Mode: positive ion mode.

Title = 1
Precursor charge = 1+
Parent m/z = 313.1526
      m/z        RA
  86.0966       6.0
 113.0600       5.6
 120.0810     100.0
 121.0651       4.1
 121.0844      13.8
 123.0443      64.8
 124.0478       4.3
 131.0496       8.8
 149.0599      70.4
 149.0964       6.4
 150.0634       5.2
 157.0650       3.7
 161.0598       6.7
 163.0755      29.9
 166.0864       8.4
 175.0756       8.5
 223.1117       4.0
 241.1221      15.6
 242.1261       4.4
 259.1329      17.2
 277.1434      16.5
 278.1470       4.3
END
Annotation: Likely formula C18H20N2O3 ([M+H]+, ion C18H21N2O3+). Estimated probability 0.77. It comes off at 2.7 min.
Peak formulas, by exact mass: 86.0966 = C5H12N+; 113.0600 = C6H9O2+; 120.0810 = C8H10N+; 121.0651 = C8H9O+; 123.0443 = C7H7O2+; 131.0496 = C9H7O+; 149.0599 = C9H9O2+; 149.0964 = C10H13O+; 161.0598 = C10H9O2+; 163.0755 = C10H11O2+; 166.0864 = C9H12NO2+; 175.0756 = C11H11O2+; 223.1117 = C16H15O+; 241.1221 = C16H17O2+; 259.1329 = C16H19O3+

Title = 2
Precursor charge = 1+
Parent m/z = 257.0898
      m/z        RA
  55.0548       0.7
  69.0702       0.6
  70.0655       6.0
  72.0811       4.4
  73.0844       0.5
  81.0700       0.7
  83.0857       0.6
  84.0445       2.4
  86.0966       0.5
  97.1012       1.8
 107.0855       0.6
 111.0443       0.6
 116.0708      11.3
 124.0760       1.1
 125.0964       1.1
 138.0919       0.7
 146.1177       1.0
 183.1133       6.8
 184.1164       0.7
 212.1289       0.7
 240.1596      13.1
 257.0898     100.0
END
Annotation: Composition C12H14N2NaO3+; not identified further. This ion alone may not settle the call. Estimated probability 0.93. It comes off at 2.8 min.
Peak formulas, by exact mass: 55.0548 = C4H7+; 69.0702 = C5H9+; 70.0655 = C4H8N+; 72.0811 = C4H10N+; 81.0700 = C6H9+; 83.0857 = C6H11+; 84.0445 = C4H6NO+; 107.0855 = C8H11+; 111.0443 = C6H7O2+; 116.0708 = C5H10NO2+; 124.0760 = C7H10NO+; 125.0964 = C8H13O+; 138.0919 = C8H12NO+; 257.0898 = C12H14N2NaO3+ (precursor)

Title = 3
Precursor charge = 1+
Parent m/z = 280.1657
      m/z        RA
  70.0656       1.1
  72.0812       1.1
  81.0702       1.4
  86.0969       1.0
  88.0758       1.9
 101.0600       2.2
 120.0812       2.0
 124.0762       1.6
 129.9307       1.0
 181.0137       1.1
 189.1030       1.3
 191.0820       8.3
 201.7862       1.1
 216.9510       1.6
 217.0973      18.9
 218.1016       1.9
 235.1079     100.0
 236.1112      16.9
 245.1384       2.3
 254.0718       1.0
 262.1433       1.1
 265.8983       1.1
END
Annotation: Best ion formula, uncertain: C14H22N3O3+. Estimated probability 0.66. It comes off at 2.8 min.
Peak formulas, by exact mass: 191.0820 = C10H11N2O2+; 217.0973 = C12H13N2O2+; 235.1079 = C12H15N2O3+

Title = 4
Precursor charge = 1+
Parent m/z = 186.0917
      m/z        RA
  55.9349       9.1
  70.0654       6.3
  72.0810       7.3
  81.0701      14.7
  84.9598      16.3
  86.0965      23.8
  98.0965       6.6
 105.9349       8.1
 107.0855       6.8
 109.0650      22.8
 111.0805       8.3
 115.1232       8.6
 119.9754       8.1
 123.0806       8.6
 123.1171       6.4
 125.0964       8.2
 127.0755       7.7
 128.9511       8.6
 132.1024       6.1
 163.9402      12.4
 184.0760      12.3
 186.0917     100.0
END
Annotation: By mass alone: 123.1171 C9H15+, 107.0855 C8H11+. It comes off at 2.8 min.

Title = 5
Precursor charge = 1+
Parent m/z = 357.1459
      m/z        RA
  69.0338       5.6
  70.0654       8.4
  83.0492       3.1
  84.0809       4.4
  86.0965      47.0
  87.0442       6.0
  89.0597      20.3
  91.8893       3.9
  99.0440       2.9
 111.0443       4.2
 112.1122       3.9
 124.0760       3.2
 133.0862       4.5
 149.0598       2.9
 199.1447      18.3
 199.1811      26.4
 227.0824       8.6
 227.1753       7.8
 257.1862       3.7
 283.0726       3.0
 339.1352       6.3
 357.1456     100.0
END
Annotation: Ranked ion formulas (unconfirmed): C14H26N2NaO5S+ (96% of fragment height). Mass differences fit H2O to 339.1352. By mass alone: 133.0862 C6H13O3+, 124.0760 C7H10NO+, 112.1122 C7H14N+, 111.0443 C6H7O2+, 99.0440 C5H7O2+, 89.0597 C4H9O2+, 87.0442 C4H7O2+, 86.0965 C5H12N+, 84.0809 C5H10N+, 83.0492 C5H7O+, 70.0654 C4H8N+, 69.0338 C4H5O+. It comes off at 2.8 min.

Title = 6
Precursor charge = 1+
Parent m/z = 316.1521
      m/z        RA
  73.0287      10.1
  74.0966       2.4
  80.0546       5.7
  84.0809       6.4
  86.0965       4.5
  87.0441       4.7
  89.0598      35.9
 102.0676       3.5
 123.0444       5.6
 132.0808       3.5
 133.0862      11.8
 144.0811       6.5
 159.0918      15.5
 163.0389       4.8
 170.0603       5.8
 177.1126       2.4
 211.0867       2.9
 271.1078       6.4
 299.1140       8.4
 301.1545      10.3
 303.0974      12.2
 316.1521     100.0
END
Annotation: [M+Na]+ of C16H23NO4; best candidate, uncertain: O=C(CCCCc1ccc(O)c(O)c1)N1CCC(O)CC1. This ion alone may not settle the call. Estimated probability 0.54. It comes off at 2.8 min.
Peak formulas, by exact mass: 73.0287 = C3H5O2+; 74.0966 = C4H12N+; 84.0809 = C5H10N+; 86.0965 = C5H12N+; 87.0441 = C4H7O2+; 123.0444 = C7H7O2+; 132.0808 = C9H10N+; 144.0811 = C10H10N+; 163.0389 = C9H7O3+; 170.0603 = C11H8NO+; 316.1521 = C16H23NNaO4+ (precursor)

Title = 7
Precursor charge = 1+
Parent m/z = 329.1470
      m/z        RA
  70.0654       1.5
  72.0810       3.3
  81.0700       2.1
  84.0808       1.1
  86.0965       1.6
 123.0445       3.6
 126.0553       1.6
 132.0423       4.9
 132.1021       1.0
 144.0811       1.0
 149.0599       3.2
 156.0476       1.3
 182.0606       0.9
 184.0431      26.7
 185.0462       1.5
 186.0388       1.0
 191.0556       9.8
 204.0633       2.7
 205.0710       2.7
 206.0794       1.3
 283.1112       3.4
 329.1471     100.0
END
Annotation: Composition C16H22N2NaO4+; not identified further. A better scan would help confirm this. It comes off at 2.9 min.

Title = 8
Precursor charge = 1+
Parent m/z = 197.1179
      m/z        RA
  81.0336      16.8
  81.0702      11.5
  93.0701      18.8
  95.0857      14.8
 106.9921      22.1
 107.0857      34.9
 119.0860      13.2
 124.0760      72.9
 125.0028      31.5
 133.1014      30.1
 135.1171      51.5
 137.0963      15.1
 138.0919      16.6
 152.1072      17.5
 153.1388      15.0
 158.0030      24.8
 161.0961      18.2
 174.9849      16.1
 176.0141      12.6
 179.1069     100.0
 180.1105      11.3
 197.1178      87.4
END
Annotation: [M+H]+ of C11H16O3; probably Loliolide, CC1(C)CC(O)CC2(C)OC(=O)C=C12 or a near isomer. Estimated probability 0.73. It comes off at 2.9 min.
Possible structures for C11H16O3 [M+H]+ (probability): 47% Loliolide, CC1(C)CC(O)CC2(C)OC(=O)C=C12; 5% CCC=CC1=C(CC(C)O)C(=O)OC1 (in silico); 4% CC(C)(O)C1C2CC3OC(=O)C1C3C2; 44% none of these
Peak formulas, by exact mass: 81.0336 = C5H5O+; 81.0702 = C6H9+; 93.0701 = C7H9+; 95.0857 = C7H11+; 107.0857 = C8H11+; 119.0860 = C9H11+; 133.1014 = C10H13+; 135.1171 = C10H15+; 137.0963 = C9H13O+; 161.0961 = C11H13O+; 179.1069 = C11H15O2+; 197.1178 = C11H17O3+ (precursor)

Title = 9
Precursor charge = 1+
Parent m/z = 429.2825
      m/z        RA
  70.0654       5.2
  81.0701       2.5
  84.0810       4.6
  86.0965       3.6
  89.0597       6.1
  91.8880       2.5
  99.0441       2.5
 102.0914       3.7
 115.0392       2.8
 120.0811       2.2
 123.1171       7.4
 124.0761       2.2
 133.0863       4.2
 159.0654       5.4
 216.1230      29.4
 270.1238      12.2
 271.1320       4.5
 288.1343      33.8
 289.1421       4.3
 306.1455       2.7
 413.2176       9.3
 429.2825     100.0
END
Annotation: By mass alone: 159.0654 C7H11O4+, 133.0863 C6H13O3+, 124.0761 C7H10NO+, 123.1171 C9H15+, 120.0811 C8H10N+, 115.0392 C5H7O3+, 102.0914 C5H12NO+, 99.0441 C5H7O2+, 89.0597 C4H9O2+, 86.0965 C5H12N+, 84.0810 C5H10N+, 81.0701 C6H9+, 70.0654 C4H8N+. It comes off at 2.9 min.

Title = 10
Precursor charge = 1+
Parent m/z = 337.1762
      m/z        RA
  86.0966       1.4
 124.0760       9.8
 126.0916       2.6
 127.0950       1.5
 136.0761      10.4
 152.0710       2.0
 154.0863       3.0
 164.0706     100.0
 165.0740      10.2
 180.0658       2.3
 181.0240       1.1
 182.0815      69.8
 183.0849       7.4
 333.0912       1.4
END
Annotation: Likely formula C17H24N2O5 ([M+H]+, ion C17H25N2O5+). A better scan would help confirm this. Estimated probability 0.76. It comes off at 2.9 min.
Peak formulas, by exact mass: 124.0760 = C7H10NO+; 136.0761 = C8H10NO+; 164.0706 = C9H10NO2+; 182.0815 = C9H12NO3+

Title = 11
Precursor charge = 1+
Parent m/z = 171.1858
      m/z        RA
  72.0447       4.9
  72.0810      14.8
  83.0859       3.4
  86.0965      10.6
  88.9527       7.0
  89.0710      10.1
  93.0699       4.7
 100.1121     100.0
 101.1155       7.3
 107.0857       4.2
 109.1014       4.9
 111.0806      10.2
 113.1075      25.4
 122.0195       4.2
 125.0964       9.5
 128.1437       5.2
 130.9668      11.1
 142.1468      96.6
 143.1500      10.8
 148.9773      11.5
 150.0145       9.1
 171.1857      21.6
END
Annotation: Likely formula C10H22N2 ([M+H]+, ion C10H23N2+). Estimated probability 0.87. It comes off at 2.9 min.
Possible structures for C10H22N2 [M+H]+ (probability): 15% N,N,N',N'-tetraethylethene-1,2-diamine, CCN(C=CN(CC)CC)CC; 85% none of these
Peak formulas, by exact mass: 72.0810 = C4H10N+; 86.0965 = C5H12N+; 93.0699 = C7H9+; 100.1121 = C6H14N+; 113.1075 = C6H13N2+; 128.1437 = C8H18N+; 171.1857 = C10H23N2+ (precursor)

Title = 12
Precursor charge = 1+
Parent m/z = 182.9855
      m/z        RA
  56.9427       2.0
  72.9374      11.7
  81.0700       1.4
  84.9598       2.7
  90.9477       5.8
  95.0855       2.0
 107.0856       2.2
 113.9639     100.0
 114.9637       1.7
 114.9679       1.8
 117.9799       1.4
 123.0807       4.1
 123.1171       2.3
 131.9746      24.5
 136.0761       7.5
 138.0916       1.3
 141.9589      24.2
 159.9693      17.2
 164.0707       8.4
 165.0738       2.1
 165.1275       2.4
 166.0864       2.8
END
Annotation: Likely inorganic or metal-containing ion. Estimated probability 0.80. It comes off at 3.0 min.

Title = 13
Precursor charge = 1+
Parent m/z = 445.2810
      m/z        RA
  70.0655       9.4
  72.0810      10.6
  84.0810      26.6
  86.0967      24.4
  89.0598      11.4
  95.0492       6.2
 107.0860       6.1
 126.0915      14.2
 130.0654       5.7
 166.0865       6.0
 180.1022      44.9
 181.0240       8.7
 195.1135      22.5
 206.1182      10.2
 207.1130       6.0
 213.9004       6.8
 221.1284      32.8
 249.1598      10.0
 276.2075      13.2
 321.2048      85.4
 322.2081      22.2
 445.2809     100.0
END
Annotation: Best ion formula, uncertain: C24H37N4O4+. This ion alone may not settle the call. Estimated probability 0.71. It comes off at 3.0 min.
Peak formulas, by exact mass: 70.0655 = C4H8N+; 72.0810 = C4H10N+; 84.0810 = C5H10N+; 86.0967 = C5H12N+; 95.0492 = C6H7O+; 107.0860 = C8H11+; 126.0915 = C7H12NO+; 130.0654 = C9H8N+; 166.0865 = C9H12NO2+; 180.1022 = C10H14NO2+; 181.0240 = C7H5N2O4+; 195.1135 = C10H15N2O2+; 206.1182 = C12H16NO2+; 207.1130 = C11H15N2O2+; 221.1284 = C12H17N2O2+; 249.1598 = C14H21N2O2+; 276.2075 = C16H26N3O+; 321.2048 = C17H27N3O3+•; 445.2809 = C24H37N4O4+ (precursor)

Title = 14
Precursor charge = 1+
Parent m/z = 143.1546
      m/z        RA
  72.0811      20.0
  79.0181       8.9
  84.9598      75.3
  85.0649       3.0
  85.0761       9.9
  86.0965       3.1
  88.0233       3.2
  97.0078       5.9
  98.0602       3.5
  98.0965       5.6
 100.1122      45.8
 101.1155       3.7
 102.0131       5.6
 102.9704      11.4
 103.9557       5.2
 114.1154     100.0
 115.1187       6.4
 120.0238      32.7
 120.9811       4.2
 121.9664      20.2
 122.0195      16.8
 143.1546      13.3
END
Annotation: Likely formula C8H18N2 ([M+H]+, ion C8H19N2+). Estimated probability 0.73. It comes off at 3.0 min.
Peak formulas, by exact mass: 72.0811 = C4H10N+; 85.0761 = C4H9N2+; 98.0965 = C6H12N+; 100.1122 = C6H14N+; 143.1546 = C8H19N2+ (precursor)

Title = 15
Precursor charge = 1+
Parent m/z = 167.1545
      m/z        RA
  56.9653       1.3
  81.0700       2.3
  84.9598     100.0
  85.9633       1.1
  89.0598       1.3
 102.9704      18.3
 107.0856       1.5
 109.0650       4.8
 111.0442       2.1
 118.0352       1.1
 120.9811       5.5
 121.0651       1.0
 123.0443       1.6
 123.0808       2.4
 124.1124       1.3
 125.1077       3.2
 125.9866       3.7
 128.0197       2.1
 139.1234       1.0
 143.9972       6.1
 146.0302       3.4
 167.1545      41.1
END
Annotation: Best ion formula, uncertain: C10H19N2+. The call may need more than this one scan. Much of the strong signal is not assigned to this ion. It comes off at 3.0 min.

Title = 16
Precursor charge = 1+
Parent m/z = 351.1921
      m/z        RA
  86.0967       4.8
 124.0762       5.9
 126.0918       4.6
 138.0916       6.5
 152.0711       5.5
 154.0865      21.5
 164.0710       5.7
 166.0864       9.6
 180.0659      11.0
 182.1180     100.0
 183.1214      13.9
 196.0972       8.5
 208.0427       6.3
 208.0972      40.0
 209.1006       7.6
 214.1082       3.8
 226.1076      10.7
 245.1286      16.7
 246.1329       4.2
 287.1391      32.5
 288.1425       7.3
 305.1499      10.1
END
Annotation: Ranked ion formulas (unconfirmed): C18H27N2O5+ (84% of fragment height). Mass differences fit C2H6O to 305.1499. By mass alone: 154.0865 C8H12NO2+, 152.0711 C8H10NO2+, 138.0916 C8H12NO+, 124.0762 C7H10NO+. It comes off at 3.1 min.

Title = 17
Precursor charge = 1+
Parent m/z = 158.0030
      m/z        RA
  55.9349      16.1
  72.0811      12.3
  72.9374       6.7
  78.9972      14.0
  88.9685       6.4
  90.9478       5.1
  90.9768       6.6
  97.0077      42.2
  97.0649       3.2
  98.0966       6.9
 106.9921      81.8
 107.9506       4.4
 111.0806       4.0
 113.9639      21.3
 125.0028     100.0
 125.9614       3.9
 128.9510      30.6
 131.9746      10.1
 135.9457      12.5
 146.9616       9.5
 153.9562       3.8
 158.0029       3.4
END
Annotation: No annotation. It comes off at 3.1 min.

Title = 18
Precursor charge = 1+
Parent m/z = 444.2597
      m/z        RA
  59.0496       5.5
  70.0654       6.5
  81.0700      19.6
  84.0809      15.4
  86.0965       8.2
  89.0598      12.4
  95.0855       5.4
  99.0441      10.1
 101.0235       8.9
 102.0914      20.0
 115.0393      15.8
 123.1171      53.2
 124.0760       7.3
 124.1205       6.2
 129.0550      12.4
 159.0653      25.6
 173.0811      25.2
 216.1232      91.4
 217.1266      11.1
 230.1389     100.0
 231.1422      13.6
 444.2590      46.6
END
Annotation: Best ion formula, uncertain: C22H38NO8+. Estimated probability 0.69. It comes off at 3.1 min.
Possible structures for C22H37NO8 [M+H]+ (probability): 12% CCOC(=O)CCC(=O)OCCN1C(C)(C)CC(OC(=O)CCC(=O)OC)CC1(C)C (in silico); 88% none of these
Peak formulas, by exact mass: 59.0496 = C3H7O+; 70.0654 = C4H8N+; 81.0700 = C6H9+; 84.0809 = C5H10N+; 86.0965 = C5H12N+; 89.0598 = C4H9O2+; 95.0855 = C7H11+; 99.0441 = C5H7O2+; 101.0235 = C4H5O3+; 102.0914 = C5H12NO+; 115.0393 = C5H7O3+; 123.1171 = C9H15+; 124.0760 = C7H10NO+; 129.0550 = C6H9O3+; 159.0653 = C7H11O4+; 173.0811 = C8H13O4+; 216.1232 = C10H18NO4+; 230.1389 = C11H20NO4+; 444.2590 = C22H38NO8+ (precursor)

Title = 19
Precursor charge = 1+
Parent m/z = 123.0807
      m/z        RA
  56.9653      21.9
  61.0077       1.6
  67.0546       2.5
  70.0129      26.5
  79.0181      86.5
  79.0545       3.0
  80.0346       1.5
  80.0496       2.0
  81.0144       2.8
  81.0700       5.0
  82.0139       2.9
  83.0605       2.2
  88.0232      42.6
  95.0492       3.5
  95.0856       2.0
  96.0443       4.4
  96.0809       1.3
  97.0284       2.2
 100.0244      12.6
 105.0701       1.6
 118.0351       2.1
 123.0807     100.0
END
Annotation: Likely formula C8H10O ([M+H]+, ion C8H11O+). It comes off at 3.1 min.

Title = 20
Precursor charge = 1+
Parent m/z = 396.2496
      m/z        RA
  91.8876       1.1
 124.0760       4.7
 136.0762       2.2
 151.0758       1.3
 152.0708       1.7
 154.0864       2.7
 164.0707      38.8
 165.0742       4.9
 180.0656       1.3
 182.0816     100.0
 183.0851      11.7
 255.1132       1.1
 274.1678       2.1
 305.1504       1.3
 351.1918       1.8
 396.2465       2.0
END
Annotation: Ranked ion formulas (unconfirmed): C20H34N3O5+ (91% of fragment height). Top candidate: [M+H]+ of C20H33N3O5. Assuming C20H34N3O5+: fragments: 182.0816 C9H12NO3+, 164.0707 C9H10NO2+, 124.0760 C7H10NO+. It comes off at 3.2 min.

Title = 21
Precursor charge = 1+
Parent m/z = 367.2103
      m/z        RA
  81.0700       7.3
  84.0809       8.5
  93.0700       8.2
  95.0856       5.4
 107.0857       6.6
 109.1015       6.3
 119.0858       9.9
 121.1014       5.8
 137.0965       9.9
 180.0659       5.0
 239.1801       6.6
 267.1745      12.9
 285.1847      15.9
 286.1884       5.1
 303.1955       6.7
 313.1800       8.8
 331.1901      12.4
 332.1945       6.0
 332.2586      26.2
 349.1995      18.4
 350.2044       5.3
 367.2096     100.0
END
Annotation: Mass differences fit H2O to 349.1995, 2 H2O to 331.1901, 3 H2O to 313.1800, CH2O2 + H2O to 303.1955. By mass alone: 137.0965 C9H13O+, 121.1014 C9H13+, 119.0858 C9H11+, 109.1015 C8H13+, 107.0857 C8H11+, 95.0856 C7H11+, 93.0700 C7H9+, 84.0809 C5H10N+, 81.0700 C6H9+. It comes off at 3.2 min.

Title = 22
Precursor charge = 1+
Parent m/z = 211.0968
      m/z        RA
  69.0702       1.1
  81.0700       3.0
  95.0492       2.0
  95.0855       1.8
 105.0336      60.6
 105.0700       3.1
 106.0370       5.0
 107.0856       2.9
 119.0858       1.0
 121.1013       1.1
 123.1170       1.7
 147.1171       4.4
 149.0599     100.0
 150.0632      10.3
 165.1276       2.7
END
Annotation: Likely 2-(2-Hydroxyethoxy)ethyl benzoate, O=C(OCCOCCO)c1ccccc1 (C11H14O4, [M+H]+). Likely class: Benzene and substituted derivatives. Estimated probability 0.75. It comes off at 3.2 min.
Possible structures for C11H14O4 [M+H]+ (probability): 75% 2-(2-Hydroxyethoxy)ethyl benzoate, O=C(OCCOCCO)c1ccccc1; 25% none of these
Peak formulas, by exact mass: 105.0336 = C7H5O+ benzoyl; 149.0599 = C9H9O2+ (*CCOC(=O)c1ccccc1)

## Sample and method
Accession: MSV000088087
